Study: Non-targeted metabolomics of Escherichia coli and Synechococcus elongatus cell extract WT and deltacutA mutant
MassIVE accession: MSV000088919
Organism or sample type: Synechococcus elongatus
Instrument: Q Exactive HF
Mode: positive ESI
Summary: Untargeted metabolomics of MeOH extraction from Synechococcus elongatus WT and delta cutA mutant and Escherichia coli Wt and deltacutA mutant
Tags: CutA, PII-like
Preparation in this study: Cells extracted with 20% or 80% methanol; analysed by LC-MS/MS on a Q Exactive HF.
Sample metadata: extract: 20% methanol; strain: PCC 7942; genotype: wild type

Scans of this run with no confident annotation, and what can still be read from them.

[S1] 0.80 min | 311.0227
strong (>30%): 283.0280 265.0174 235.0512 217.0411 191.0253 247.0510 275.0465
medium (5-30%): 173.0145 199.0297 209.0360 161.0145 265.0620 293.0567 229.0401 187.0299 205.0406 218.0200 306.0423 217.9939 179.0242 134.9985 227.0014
Precursor loses CO to 283.0280, HCl to 275.0465, CH2O2 to 265.0174. Tentative formulas, best first: C13H9ClFN2O4+ (score 0.08, explains 75%).

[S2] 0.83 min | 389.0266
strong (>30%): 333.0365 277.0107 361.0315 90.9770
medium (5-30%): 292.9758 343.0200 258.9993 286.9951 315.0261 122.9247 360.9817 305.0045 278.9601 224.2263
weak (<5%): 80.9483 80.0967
Precursor loses CO to 361.0315, C2H2O3 to 315.0261. Tentative formulas, best first: C17H13N2O5S2+ (score 0.08, explains 66%).

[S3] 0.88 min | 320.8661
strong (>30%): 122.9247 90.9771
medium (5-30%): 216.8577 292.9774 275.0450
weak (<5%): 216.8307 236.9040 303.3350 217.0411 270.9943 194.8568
Reads as inorganic or metal-containing ion.

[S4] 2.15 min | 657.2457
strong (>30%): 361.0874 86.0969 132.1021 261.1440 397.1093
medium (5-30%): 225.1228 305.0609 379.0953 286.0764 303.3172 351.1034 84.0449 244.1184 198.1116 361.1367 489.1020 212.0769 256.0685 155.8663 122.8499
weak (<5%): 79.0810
Small ions: 132.1021 C6H14NO2+, 86.0969 C5H12N+, 84.0449 C4H6NO+. Commonly read as 86.0969 (leucine or isoleucine immonium), though other structures fit.

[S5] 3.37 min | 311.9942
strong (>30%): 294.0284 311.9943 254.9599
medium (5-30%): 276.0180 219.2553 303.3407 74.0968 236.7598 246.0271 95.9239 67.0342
Precursor loses HCl to 276.0180. Small ions: 74.0968 C4H12N+.

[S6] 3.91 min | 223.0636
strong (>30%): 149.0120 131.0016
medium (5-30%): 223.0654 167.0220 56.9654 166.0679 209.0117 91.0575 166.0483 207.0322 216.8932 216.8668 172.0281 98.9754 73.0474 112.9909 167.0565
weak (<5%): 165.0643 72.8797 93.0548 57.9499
Tentative composition C9H9N4O3+. What was isolated is the M+2 isotope of that ion.

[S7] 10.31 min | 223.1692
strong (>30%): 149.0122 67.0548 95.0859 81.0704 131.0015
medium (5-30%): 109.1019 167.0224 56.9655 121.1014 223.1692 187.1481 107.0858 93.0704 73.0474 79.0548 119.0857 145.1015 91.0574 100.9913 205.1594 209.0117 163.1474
Precursor loses 2 H2O to 187.1481. Fragment formulas: 95.0859 C7H11+, 81.0704 C6H9+, 67.0548 C5H7+. Composition C14H23O2+; not identified further.

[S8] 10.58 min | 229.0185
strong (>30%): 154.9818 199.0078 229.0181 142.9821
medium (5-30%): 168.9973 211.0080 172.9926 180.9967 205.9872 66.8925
Precursor loses H2O to 211.0080, CH2O to 199.0078, C2H4O2 to 168.9973.

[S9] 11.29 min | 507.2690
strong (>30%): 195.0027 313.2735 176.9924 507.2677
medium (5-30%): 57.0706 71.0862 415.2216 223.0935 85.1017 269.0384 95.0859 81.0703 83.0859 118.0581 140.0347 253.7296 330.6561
Peaks explained: 415.2216 C19H37NaO6P+, 313.2735 C19H37O3+, 195.0027 C3H9NaO6P+, 176.9924 C3H7NaO5P+, 71.0862 C5H11+, 57.0706 C4H9+. Likely the lipid LPG 16:0 (C22H45O9P, [M+Na]+).

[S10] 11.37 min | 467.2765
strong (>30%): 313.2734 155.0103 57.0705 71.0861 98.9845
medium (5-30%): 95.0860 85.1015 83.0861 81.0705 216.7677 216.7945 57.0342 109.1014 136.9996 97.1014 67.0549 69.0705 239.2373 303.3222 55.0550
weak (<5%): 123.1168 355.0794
Fragments: 313.2734 C19H37O3+, 155.0103 C3H8O5P+, 57.0705 C4H9+. Tentative composition C22H44O8P+. Likely class: Glycerophospholipids.

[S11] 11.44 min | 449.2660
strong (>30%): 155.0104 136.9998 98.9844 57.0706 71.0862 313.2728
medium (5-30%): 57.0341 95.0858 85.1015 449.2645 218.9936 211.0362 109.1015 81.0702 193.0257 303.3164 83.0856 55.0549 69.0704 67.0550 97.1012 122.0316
Small ions: 109.1015 C8H13+, 97.1012 C7H13+, 95.0858 C7H11+, 85.1015 C6H13+, 83.0856 C6H11+, 81.0702 C6H9+, 69.0704 C5H9+. Tentative formulas, best first: C22H42O7P+ (score 0.38, explains 63%).

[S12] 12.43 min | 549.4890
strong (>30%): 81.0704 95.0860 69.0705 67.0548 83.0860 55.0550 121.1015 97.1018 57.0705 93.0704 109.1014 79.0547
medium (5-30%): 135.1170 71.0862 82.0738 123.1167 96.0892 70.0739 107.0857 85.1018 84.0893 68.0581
Small ions: 135.1170 C10H15+, 121.1015 C9H13+, 109.1014 C8H13+, 95.0860 C7H11+, 93.0704 C7H9+, 83.0860 C6H11+, 81.0704 C6H9+, 79.0547 C6H7+.

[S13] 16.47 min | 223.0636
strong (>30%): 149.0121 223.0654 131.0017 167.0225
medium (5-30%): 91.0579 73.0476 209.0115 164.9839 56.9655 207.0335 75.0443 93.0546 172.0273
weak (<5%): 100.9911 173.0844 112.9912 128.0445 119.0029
Small ions: 93.0546 C3H9O3+, 75.0443 C3H7O2+.

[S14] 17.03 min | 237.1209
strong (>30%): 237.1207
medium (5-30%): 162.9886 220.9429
Composition C10H18N2NaO3+; not identified further. Another ion of the same compound would help confirm this.

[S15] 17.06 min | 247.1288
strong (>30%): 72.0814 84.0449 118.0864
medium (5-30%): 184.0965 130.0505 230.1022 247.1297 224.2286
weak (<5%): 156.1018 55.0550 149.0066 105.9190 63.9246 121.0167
Precursor loses C5H7NO3 to 118.0864. Main product ions: 184.0965 C9H14NO3+, 118.0864 C5H12NO2+, 84.0449 C4H6NO+, 72.0814 C4H10N+. Likely gamma-glutamylvaline, CC(C)C(NC(=O)CCC(N)C(=O)O)C(=O)O (C10H18N2O5, [M+H]+). Likely class: Carboxylic acids and derivatives.
Candidates for C10H18N2O5 [M+H]+, with the chance of each: gamma-glutamylvaline, CC(C)C(NC(=O)CCC(N)C(=O)O)C(=O)O, p=71%; 2-amino-5-[[(1S)-1-carboxybutyl]amino]-5-oxopentanoic acid, CCCC(NC(=O)CCC(N)C(=O)O)C(=O)O, p=4%; other, p=25%

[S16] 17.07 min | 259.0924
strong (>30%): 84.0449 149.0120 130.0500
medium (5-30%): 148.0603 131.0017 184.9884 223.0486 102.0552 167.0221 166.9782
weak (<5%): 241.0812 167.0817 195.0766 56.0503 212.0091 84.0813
Precursor loses C5H7NO3 to 130.0500. Fragment formulas: 148.0603 C5H10NO4+, 130.0500 C5H8NO3+, 102.0552 C4H8NO2+, 84.0449 C4H6NO+. [M+H-H2O]+ of C10H16N2O7; a weak lead is Glu-glu, NC(CCC(=O)O)C(=O)NC(CCC(=O)O)C(=O)O or something close to it.
Candidates, with the chance of each: Glu-glu, NC(CCC(=O)O)C(=O)NC(CCC(=O)O)C(=O)O as [M+H-H2O]+, p=50%; PyroGlu-Glu, O=C(O)CCC(NC(=O)C1CCC(=O)N1)C(=O)O as [M+H]+, p=17%; .gamma.-Glutamyl-L-glutamic Acid, NC(CCC(=O)NC(CCC(=O)O)C(=O)O)C(=O)O as [M+H-H2O]+, p=8%; other, p=25%
